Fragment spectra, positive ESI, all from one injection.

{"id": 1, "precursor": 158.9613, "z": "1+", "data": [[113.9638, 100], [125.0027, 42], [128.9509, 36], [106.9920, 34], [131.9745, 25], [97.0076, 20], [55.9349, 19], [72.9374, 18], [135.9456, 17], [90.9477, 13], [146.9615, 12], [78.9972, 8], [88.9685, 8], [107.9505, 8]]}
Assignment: Likely inorganic or metal-containing ion. It comes off at 136 s.

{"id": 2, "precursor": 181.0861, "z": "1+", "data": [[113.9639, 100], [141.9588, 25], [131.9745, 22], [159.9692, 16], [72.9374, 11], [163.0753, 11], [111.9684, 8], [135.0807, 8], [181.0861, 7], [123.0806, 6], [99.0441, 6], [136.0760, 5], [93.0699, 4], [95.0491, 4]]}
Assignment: Composition C10H13O3+; not identified further. This scan alone may not settle the call. Some main peaks are unassigned, so the spectrum may be mixed. It comes off at 132 s.

{"id": 3, "precursor": 388.2541, "z": "1+", "data": [[89.0597, 100, "C4H9O2+"], [133.0862, 54, "C6H13O3+"], [371.2275, 15, "C16H35O9+ loss of NH3"], [177.1123, 13, "C8H17O4+"], [90.0630, 4], [87.0441, 4], [134.0894, 4], [372.2307, 3], [283.1750, 2], [327.2013, 2], [221.1385, 2], [131.0706, 1], [178.1157, 1], [73.0650, 1]]}
Assignment: Likely Octaethylene glycol, OCCOCCOCCOCCOCCOCCOCCOCCO (C16H34O9, [M+NH4]+). Class: Organooxygen compounds. It comes off at 143 s.
Candidates for C16H34O9 [M+NH4]+, with the chance of each: 0.90 Octaethylene glycol, OCCOCCOCCOCCOCCOCCOCCOCCO; 0.10 not listed

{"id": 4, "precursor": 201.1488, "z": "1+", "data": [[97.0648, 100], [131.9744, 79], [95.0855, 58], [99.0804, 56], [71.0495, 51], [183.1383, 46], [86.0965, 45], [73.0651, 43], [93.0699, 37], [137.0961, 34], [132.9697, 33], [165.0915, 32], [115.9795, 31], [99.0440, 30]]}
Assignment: Losses from the precursor: H2O to 183.1383. Low-mass fragments fit 99.0804 C6H11O+, 99.0440 C5H7O2+, 97.0648 C6H9O+, 95.0855 C7H11+, 73.0651 C4H9O+, 71.0495 C4H7O+. No confident formula. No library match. It comes off at 140 s.

{"id": 5, "precursor": 366.2027, "z": "1+", "data": [[86.0965, 100, "C5H12N+"], [157.1335, 93, "C8H17N2O+"], [120.0809, 25, "C8H10N+"], [185.1288, 18, "C9H17N2O2+"], [182.0814, 17, "C9H12NO3+"], [136.0760, 12, "C8H10NO+"], [165.0547, 12, "C9H9O3+"], [233.1651, 11, "C14H21N2O+"], [167.0704, 10, "C9H11O3+"], [137.0600, 9, "C8H9O2+"], [84.0808, 7, "C5H10N+"], [268.1264, 7], [87.0998, 7], [158.1365, 6]]}
Assignment: Tentatively Ala-Ile-Tyr, CCC(C)C(NC(=O)C(C)N)C(=O)NC(Cc1ccc(O)cc1)C(=O)O or a related isomer (C18H27N3O5, [M+H]+). Class: Polypeptides. It comes off at 130 s.
Candidates for C18H27N3O5 [M+H]+, with the chance of each: 0.17 Ile-Ala-Tyr, CCC(C)C(N)C(=O)NC(C)C(=O)NC(Cc1ccc(O)cc1)C(=O)O; 0.10 Ala-Ile-Tyr, CCC(C)C(NC(=O)C(C)N)C(=O)NC(Cc1ccc(O)cc1)C(=O)O; 0.06 Leu-Ala-Tyr, CC(C)CC(N)C(=O)NC(C)C(=O)NC(Cc1ccc(O)cc1)C(=O)O; 0.67 not listed

{"id": 6, "precursor": 327.1259, "z": "1+", "data": [[257.1198, 100, "C19H15N+•"], [309.1152, 88, "C19H18ClN2+ loss of H2O"], [280.0887, 84, "C18H15ClN+ loss of CH5NO"], [327.1256, 56, "precursor"], [292.0886, 32, "C19H15ClN+ loss of H2O + NH3"], [275.1303, 28], [70.0654, 27, "C4H8N+"], [310.1183, 21], [281.0923, 16], [310.0990, 16, "C19H17ClNO+ loss of NH3"], [215.1391, 15], [282.0856, 15], [258.1233, 14], [311.1133, 14]]}
Assignment: Tentatively OC1Cc2cccnc2C(=C2CCNCC2)c2ccc(Cl)cc21 or a related isomer (C19H19ClN2O, [M+H]+). It comes off at 138 s.
Candidates for C19H19ClN2O [M+H]+, with the chance of each: 0.11 OC1Cc2cccnc2C(=C2CCNCC2)c2ccc(Cl)cc21; 0.09 OC1Cc2cc(Cl)ccc2C(=C2CCNCC2)c2ncccc21; 0.04 [O-][n+]1cccc2c1C(=C1CCNCC1)c1ccc(Cl)cc1CC2; 0.03 OC1(C2CCNCC2)c2ccc(Cl)cc2C=Cc2cccnc21; 0.73 not listed

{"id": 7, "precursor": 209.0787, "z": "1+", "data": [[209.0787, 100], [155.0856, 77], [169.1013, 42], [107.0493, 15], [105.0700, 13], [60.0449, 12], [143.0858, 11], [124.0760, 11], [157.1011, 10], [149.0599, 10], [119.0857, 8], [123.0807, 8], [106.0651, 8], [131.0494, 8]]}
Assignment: Best ion formula, uncertain: C9H14NaO4+. Another ion of the same compound would help confirm this. Some main peaks are unassigned, so the spectrum may be mixed. It comes off at 146 s.

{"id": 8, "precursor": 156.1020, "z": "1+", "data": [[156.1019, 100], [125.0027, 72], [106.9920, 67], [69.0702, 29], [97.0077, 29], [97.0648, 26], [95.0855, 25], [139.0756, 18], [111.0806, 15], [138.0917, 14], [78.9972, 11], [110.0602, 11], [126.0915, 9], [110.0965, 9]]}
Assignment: C8H14NO2+; most likely C8H13NO2 as [M+H]+. No structure assigned. It comes off at 135 s.

{"id": 9, "precursor": 304.1653, "z": "1+", "data": [[159.0917, 100, "C10H11N2+"], [287.1389, 77, "C16H19N2O3+ loss of NH3"], [72.0810, 40, "C4H10N+"], [144.0810, 39, "C10H10N+"], [132.0810, 28, "C9H10N+"], [188.0709, 24, "C11H10NO2+"], [205.0974, 22, "C11H13N2O2+ loss of C5H9NO"], [170.0601, 21, "C11H8NO+"], [130.0654, 18, "C9H8N+"], [288.1424, 16], [160.0950, 12], [304.1654, 11, "precursor"], [116.0707, 10, "C5H10NO2+"], [259.1437, 8, "C15H19N2O2+ loss of CH3NO"]]}
Assignment: [M+H]+ of C16H21N3O3; probably Val-trp, CC(C)C(N)C(=O)NC(Cc1c[nH]c2ccccc12)C(=O)O or a near isomer. Class: Carboxylic acids and derivatives. It comes off at 139 s.
Candidates for C16H21N3O3 [M+H]+, with the chance of each: 0.72 Val-trp, CC(C)C(N)C(=O)NC(Cc1c[nH]c2ccccc12)C(=O)O; 0.04 tryptophylvaline, CC(C)C(NC(=O)C(N)Cc1c[nH]c2ccccc12)C(=O)O; 0.03 2-(2-aminopentanoylamino)-3-(1H-indol-3-yl)propanoic acid, CCCC(N)C(=O)NC(Cc1c[nH]c2ccccc12)C(=O)O; 0.21 not listed

{"id": 10, "precursor": 432.2804, "z": "1+", "data": [[89.0597, 100, "C4H9O2+"], [133.0862, 67, "C6H13O3+"], [177.1123, 16, "C8H17O4+"], [415.2538, 11, "C18H39O10+ loss of NH3"], [87.0441, 5, "C4H7O2+"], [134.0895, 5], [90.0631, 4], [416.2572, 3], [221.1384, 2], [131.0706, 2], [283.1750, 2], [327.2012, 1], [371.2278, 1], [178.1157, 1]]}
Assignment: Likely Nonaethylene glycol, OCCOCCOCCOCCOCCOCCOCCOCCOCCO (C18H38O10, [M+NH4]+). Class: Organooxygen compounds. It comes off at 150 s.
Candidates for C18H38O10 [M+NH4]+, with the chance of each: 0.88 Nonaethylene glycol, OCCOCCOCCOCCOCCOCCOCCOCCOCCO; 0.12 not listed

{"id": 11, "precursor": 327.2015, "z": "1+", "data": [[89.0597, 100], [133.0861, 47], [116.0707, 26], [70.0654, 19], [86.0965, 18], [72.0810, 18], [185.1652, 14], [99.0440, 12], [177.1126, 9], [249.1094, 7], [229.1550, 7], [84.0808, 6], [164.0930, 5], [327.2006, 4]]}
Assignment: Low-mass fragments fit 133.0861 C6H13O3+, 116.0707 C5H10NO2+, 99.0440 C5H7O2+, 89.0597 C4H9O2+, 86.0965 C5H12N+, 84.0808 C5H10N+, 72.0810 C4H10N+, 70.0654 C4H8N+. Commonly read as 133.0861 (polyethylene glycol unit), 89.0597 (polyethylene glycol unit), 86.0965 (leucine or isoleucine immonium), though other structures fit. No confident formula. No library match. It comes off at 135 s.

{"id": 12, "precursor": 184.0972, "z": "1+", "data": [[124.0759, 100, "C7H10NO+ loss of C2H4O2"], [184.0971, 74, "precursor"], [166.0863, 29, "C9H12NO2+ loss of H2O"], [138.0916, 26, "C8H12NO+ loss of CH2O2"], [164.0666, 18], [110.0602, 16, "C6H8NO+ loss of C3H6O2"], [155.0614, 8], [125.0792, 8], [165.0651, 6], [122.0966, 6, "C8H12N+ loss of CH2O3"], [95.0855, 5, "C7H11+ loss of C2H3NO3"], [96.0808, 4], [123.0806, 4], [167.0897, 3]]}
Assignment: C9H14NO3+; most likely C9H13NO3 as [M+H]+. No structure assigned. It comes off at 146 s.
Candidates for C9H13NO3 [M+H]+, with the chance of each: 0.07 CC1(C)OC(=O)C2C(=O)NCCC21; 0.04 O=C(O)CC12CCCN1C(=O)CC2 (in silico); 0.89 not listed

{"id": 13, "precursor": 354.1449, "z": "1+", "data": [[120.0810, 100, "C8H10N+"], [177.1025, 82, "C10H13N2O+"], [150.0542, 62, "C8H8NO2+"], [152.0709, 55, "C8H10NO2+"], [130.0655, 41, "C9H8N+"], [281.1291, 40, "C17H17N2O2+ loss of C2H3NO2"], [225.0872, 31, "C10H13N2O4+"], [354.1450, 28, "precursor"], [275.1180, 25, "C18H15N2O+ loss of CH5NO3"], [310.1553, 24, "C18H20N3O2+ loss of CO2"], [292.1448, 24, "C18H18N3O+ loss of CH2O3"], [293.1284, 23, "C18H17N2O2+ loss of CH3NO2"], [170.0816, 21, "C8H12NO3+"], [72.0811, 20, "C4H10N+"]]}
Assignment: C19H20N3O4+; most likely C19H19N3O4 as [M+H]+. No structure assigned. This scan alone may not settle the call. It comes off at 150 s.
Candidates for C19H19N3O4 [M+H]+, with the chance of each: 0.26 Cc1ncc(CO)c(C2NC(C(=O)O)Cc3c2[nH]c2ccccc32)c1O; 0.06 Cc1ncc(CO)c(C=NC(Cc2c[nH]c3ccccc23)C(=O)O)c1O; 0.05 O=C(O)C1=CC(=CC=NC(Cc2c[nH]c3ccccc23)C(=O)O)CCN1; 0.63 not listed

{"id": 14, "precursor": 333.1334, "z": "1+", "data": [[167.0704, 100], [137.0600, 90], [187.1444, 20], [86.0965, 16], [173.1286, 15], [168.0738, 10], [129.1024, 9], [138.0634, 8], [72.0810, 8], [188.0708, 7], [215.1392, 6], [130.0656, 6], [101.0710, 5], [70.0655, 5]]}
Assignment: The ion at 167.0704 would be the monomer if this is a proton-bound dimer. Low-mass fragments fit 173.1286 C8H17N2O2+, 137.0600 C8H9O2+, 130.0656 C9H8N+, 129.1024 C6H13N2O+, 86.0965 C5H12N+, 72.0810 C4H10N+. Commonly read as 86.0965 (leucine or isoleucine immonium), though other structures fit. Ranked ion formulas (unconfirmed): C10H27N2O6P2+ (score 0.09, explains 91%). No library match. It comes off at 129 s.

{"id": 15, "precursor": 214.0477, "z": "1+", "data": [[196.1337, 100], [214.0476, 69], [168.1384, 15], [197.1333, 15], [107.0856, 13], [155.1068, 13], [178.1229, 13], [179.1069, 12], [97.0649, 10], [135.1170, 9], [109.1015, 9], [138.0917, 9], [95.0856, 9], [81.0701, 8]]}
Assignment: Composition C10H9NNaO3+; not identified further. Another ion of the same compound would help confirm this. Some main peaks are unassigned, so the spectrum may be mixed. It comes off at 146 s.

{"id": 16, "precursor": 290.1959, "z": "1+", "data": [[70.0654, 100, "C4H8N+"], [112.0870, 36], [86.0964, 25, "C5H12N+"], [130.0502, 16, "C5H8NO3+"], [84.0808, 15, "C5H10N+"], [169.0860, 14], [290.1963, 13, "precursor"], [123.0805, 13, "C8H11O+"], [209.1178, 11, "C12H17O3+ loss of C2H11NO2"], [99.0441, 11, "C5H7O2+"], [120.0812, 11, "C8H10N+"], [72.0811, 11, "C4H10N+"], [81.0700, 10, "C6H9+"], [155.0704, 10, "C8H11O3+"]]}
Assignment: Best ion formula, uncertain: C14H28NO5+. This scan alone may not settle the call. It comes off at 139 s.

{"id": 17, "precursor": 382.2451, "z": "1+", "data": [[110.0714, 100, "C5H8N3+"], [223.1553, 51, "C11H19N4O+"], [251.1500, 42, "C12H19N4O2+"], [173.1285, 32, "C8H17N2O2+"], [86.0964, 27, "C5H12N+"], [178.1340, 21, "C10H16N3+"], [382.2442, 13, "precursor"], [84.0809, 12, "C5H10N+"], [136.0762, 11, "C8H10NO+"], [70.0654, 9, "C4H8N+"], [72.0810, 8, "C4H10N+"], [283.1266, 8], [174.1321, 7], [252.1521, 7]]}
Assignment: Tentatively CCC(C)C(NC(=O)C(Cc1cnc[nH]1)NC(=O)C(N)CC(C)C)C(=O)O or a related isomer (C18H31N5O4, [M+H]+). Class: Polypeptides. It comes off at 130 s.

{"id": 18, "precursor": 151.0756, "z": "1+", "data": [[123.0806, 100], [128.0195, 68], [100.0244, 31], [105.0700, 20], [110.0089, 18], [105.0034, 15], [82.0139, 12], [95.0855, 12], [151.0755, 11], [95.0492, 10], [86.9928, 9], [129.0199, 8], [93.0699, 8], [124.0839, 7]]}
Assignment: Composition C9H11O2+; not identified further. It comes off at 134 s.

{"id": 19, "precursor": 274.2016, "z": "1+", "data": [[153.0911, 100], [70.0654, 79, "C4H8N+"], [211.1330, 76, "C12H19O3+ loss of C2H9NO"], [149.1074, 45], [95.0492, 43, "C6H7O+"], [99.0441, 37, "C5H7O2+"], [86.0965, 34, "C5H12N+"], [228.1592, 28, "C12H22NO3+ loss of C2H6O"], [169.1224, 25, "C10H17O2+"], [160.0603, 22, "C6H10NO4+"], [150.1154, 21], [109.0649, 21, "C7H9O+"], [114.0550, 20, "C5H8NO2+"], [210.1491, 17, "C12H20NO2+ loss of C2H8O2"]]}
Assignment: Composition C14H28NO4+; not identified further. Class: Carboxylic acids and derivatives. It comes off at 137 s.

{"id": 20, "precursor": 289.1183, "z": "1+", "data": [[227.0848, 100], [216.1020, 81, "C13H14NO2+ loss of C2H3NO2"], [245.0955, 65], [170.0965, 48, "C12H12N+"], [272.0918, 43, "C15H14NO4+ loss of NH3"], [130.0501, 27, "C5H8NO3+"], [289.1180, 27, "precursor"], [70.0655, 18, "C4H8N+"], [86.0965, 17, "C5H12N+"], [217.1053, 15], [180.0809, 14, "C13H10N+"], [226.0862, 10, "C14H12NO2+ loss of CH5NO2"], [84.0809, 10, "C5H10N+"], [176.0555, 10]]}
Assignment: C15H17N2O4+; most likely C15H16N2O4 as [M+H]+. No structure assigned. Class: Harmala alkaloids. It comes off at 143 s.
Candidates for C15H16N2O4 [M+H]+, with the chance of each: 0.50 O=C(O)CCC1NC(C(=O)O)Cc2c1[nH]c1ccccc21; 0.05 O=C(O)CCC1(C(=O)O)NCCc2c1[nH]c1ccccc21; 0.45 not listed

{"id": 21, "precursor": 199.0606, "z": "1+", "data": [[140.0471, 100, "C7H8O3+•"], [95.0491, 37, "C6H7O+"], [128.9510, 24], [155.0704, 20, "C8H11O3+ loss of CO2"], [181.0861, 18], [123.0442, 16, "C7H7O2+ loss of C2H4O3"], [125.0027, 15], [97.0648, 12, "C6H9O+"], [135.0806, 10], [131.9746, 10], [158.0028, 10], [163.0753, 9], [158.9611, 9], [93.0699, 8, "C7H9+"]]}
Assignment: Tentatively Syringic acid, COc1cc(C(=O)O)cc(OC)c1O or a related isomer (C9H10O5, [M+H]+). Class: Benzene and substituted derivatives. It comes off at 138 s.
Candidates for C9H10O5 [M+H]+, with the chance of each: 0.21 Syringic acid, COc1cc(C(=O)O)cc(OC)c1O; 0.12 3-Hydroxy-4,5-dimethoxybenzoic acid, COc1cc(C(=O)O)cc(O)c1OC; 0.67 not listed

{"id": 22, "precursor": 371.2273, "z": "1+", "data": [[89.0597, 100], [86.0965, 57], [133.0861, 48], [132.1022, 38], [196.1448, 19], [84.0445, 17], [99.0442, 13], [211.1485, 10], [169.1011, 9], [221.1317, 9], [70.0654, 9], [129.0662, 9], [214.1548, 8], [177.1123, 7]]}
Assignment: Low-mass fragments fit 169.1011 C13H13+, 133.0861 C6H13O3+, 132.1022 C6H14NO2+, 129.0662 C5H9N2O2+, 99.0442 C5H7O2+, 89.0597 C4H9O2+, 86.0965 C5H12N+, 84.0445 C4H6NO+, 70.0654 C4H8N+. Commonly read as 133.0861 (polyethylene glycol unit), 89.0597 (polyethylene glycol unit), 86.0965 (leucine or isoleucine immonium), though other structures fit. No confident formula. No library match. It comes off at 144 s.

{"id": 23, "precursor": 138.0917, "z": "1+", "data": [[138.0917, 100, "precursor"], [110.0602, 64, "C6H8NO+ loss of C2H4"], [110.0966, 53, "C7H12N+ loss of CO"], [80.0496, 46, "C5H6N+ loss of C3H6O"], [111.9685, 38], [116.9663, 31], [82.0652, 30, "C5H8N+ loss of C3H4O"], [93.0700, 23, "C7H9+ loss of CH3NO"], [97.0648, 18, "C6H9O+ loss of C2H3N"], [113.9638, 17], [128.9510, 16], [95.0854, 12, "C7H11+ loss of HNCO"], [111.0806, 11, "C7H11O+ loss of HCN"], [121.0650, 11, "C8H9O+ loss of NH3"]]}
Assignment: Best ion formula, uncertain: C8H12NO+. This scan alone may not settle the call. It comes off at 136 s.

{"id": 24, "precursor": 342.2387, "z": "1+", "data": [[86.0965, 100, "C5H12N+"], [116.0707, 83, "C5H10NO2+"], [199.1808, 62, "C11H23N2O+"], [227.1754, 22, "C12H23N2O2+"], [89.0597, 20], [133.0862, 17], [70.0654, 14, "C4H8N+"], [325.1100, 11], [84.0808, 9, "C5H10N+"], [327.2011, 9], [87.0998, 7], [87.0441, 7, "C4H7O2+"], [200.1838, 7], [296.0836, 6]]}
Assignment: Tentatively Ile-Ile-Pro, CCC(C)C(N)C(=O)NC(C(=O)N1CCCC1C(=O)O)C(C)CC or a related isomer (C17H31N3O4, [M+H]+). Class: Carboxylic acids and derivatives. It comes off at 139 s.
Candidates for C17H31N3O4 [M+H]+, with the chance of each: 0.24 Ile-Ile-Pro, CCC(C)C(N)C(=O)NC(C(=O)N1CCCC1C(=O)O)C(C)CC; 0.08 Ile-Leu-Pro, CCC(C)C(N)C(=O)NC(CC(C)C)C(=O)N1CCCC1C(=O)O; 0.05 Leu-Ile-Pro, CCC(C)C(NC(=O)C(N)CC(C)C)C(=O)N1CCCC1C(=O)O; 0.05 Leu-Leu-Pro, CC(C)CC(N)C(=O)NC(CC(C)C)C(=O)N1CCCC1C(=O)O; 0.58 not listed

{"id": 25, "precursor": 310.1737, "z": "1+", "data": [[310.1739, 100, "precursor"], [197.0902, 41, "C7H14N2NaO3+"], [86.0965, 15, "C5H12N+"], [70.0656, 13, "C4H8N+"], [84.0811, 13, "C5H10N+"], [211.1060, 12, "C8H16N2NaO3+ loss of C5H9NO"], [154.0842, 11, "C6H13NNaO2+"], [275.0921, 9], [72.0812, 7, "C4H10N+"], [280.1216, 7], [130.0869, 7, "C6H12NO2+"], [120.0812, 7, "C8H10N+"], [225.0760, 6], [181.0500, 6]]}
Assignment: C13H25N3NaO4+; most likely C13H25N3O4 as [M+Na]+. No structure assigned. This scan alone may not settle the call. It comes off at 129 s.

{"id": 26, "precursor": 378.1666, "z": "1+", "data": [[116.0707, 100, "C5H10NO2+"], [120.0809, 70, "C8H10N+"], [70.0654, 52, "C4H8N+"], [86.0965, 32, "C5H12N+"], [72.0810, 31, "C4H10N+"], [235.1077, 26, "C12H15N2O3+"], [185.0918, 18, "C8H13N2O3+"], [233.1650, 16, "C14H21N2O+"], [201.1239, 13, "C9H17N2O3+"], [175.0868, 10, "C10H11N2O+"], [234.1238, 10, "C12H16N3O2+"], [263.1394, 9, "C14H19N2O3+"], [84.0809, 9, "C5H10N+"], [217.0969, 8, "C12H13N2O2+"]]}
Assignment: Tentatively Asp-Phe-Pro, NC(CC(=O)O)C(=O)NC(Cc1ccccc1)C(=O)N1CCCC1C(=O)O or a related isomer (C18H23N3O6, [M+H]+). It comes off at 142 s.
Candidates for C18H23N3O6 [M+H]+, with the chance of each: 0.62 Asp-Phe-Pro, NC(CC(=O)O)C(=O)NC(Cc1ccccc1)C(=O)N1CCCC1C(=O)O; 0.38 not listed

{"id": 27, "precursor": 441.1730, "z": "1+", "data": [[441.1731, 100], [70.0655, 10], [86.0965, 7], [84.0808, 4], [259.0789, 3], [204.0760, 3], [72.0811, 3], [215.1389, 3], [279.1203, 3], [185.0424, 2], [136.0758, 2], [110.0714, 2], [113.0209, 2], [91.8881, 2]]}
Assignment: Losses from the precursor: C6H10O5 to 279.1203. Low-mass fragments fit 136.0758 C8H10NO+, 110.0714 C5H8N3+, 86.0965 C5H12N+, 84.0808 C5H10N+, 72.0811 C4H10N+, 70.0655 C4H8N+. Commonly read as 136.0758 (tyrosine immonium), 110.0714 (histidine immonium), 86.0965 (leucine or isoleucine immonium), though other structures fit. Ranked ion formulas (unconfirmed): C17H25N6O8+ (score 0.17, explains 81%). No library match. It comes off at 135 s.

{"id": 28, "precursor": 352.1873, "z": "1+", "data": [[207.1130, 100, "C11H15N2O2+"], [120.0809, 51, "C8H10N+"], [170.0813, 36, "C8H12NO3+"], [87.0554, 16, "C3H7N2O+"], [182.0815, 16, "C9H12NO3+"], [208.1164, 15], [235.1071, 15, "C12H15N2O3+"], [86.0965, 14, "C5H12N+"], [253.1520, 12], [72.0810, 11, "C4H10N+"], [84.0809, 9, "C5H10N+"], [162.0912, 9, "C10H12NO+"], [60.0448, 8, "C2H6NO+"], [144.0811, 8, "C10H10N+"]]}
Assignment: C17H26N3O5+; most likely C17H25N3O5 as [M+H]+. No structure assigned. It comes off at 141 s.
Candidates for C17H25N3O5 [M+H]+, with the chance of each: 0.20 Ser-Phe-Val, CC(C)C(NC(=O)C(Cc1ccccc1)NC(=O)C(N)CO)C(=O)O; 0.80 not listed

{"id": 29, "precursor": 330.2393, "z": "1+", "data": [[86.0965, 100, "C5H12N+"], [185.1652, 73, "C10H21N2O+"], [72.0811, 54, "C4H10N+"], [213.1600, 30, "C11H21N2O2+"], [201.1239, 13, "C9H17N2O3+"], [173.1287, 11, "C8H17N2O2+"], [186.1687, 10], [312.1160, 9], [258.1236, 9], [116.0707, 9, "C5H10NO2+"], [283.0892, 8], [231.1700, 8, "C11H23N2O3+ loss of C5H9NO"], [128.1072, 7, "C7H14NO+"], [84.0809, 7, "C5H10N+"]]}
Assignment: C16H32N3O4+; most likely C16H31N3O4 as [M+H]+. No structure assigned. It comes off at 136 s.
Candidates for C16H31N3O4 [M+H]+, with the chance of each: 0.11 Leu-Val-Val, CC(C)CC(N)C(=O)NC(C(=O)NC(C(=O)O)C(C)C)C(C)C; 0.05 Ile-Val-Val, CCC(C)C(N)C(=O)NC(C(=O)NC(C(=O)O)C(C)C)C(C)C; 0.05 Val-Ile-Val, CCC(C)C(NC(=O)C(N)C(C)C)C(=O)NC(C(=O)O)C(C)C; 0.03 Val-Leu-Val, CC(C)CC(NC(=O)C(N)C(C)C)C(=O)NC(C(=O)O)C(C)C; 0.76 not listed
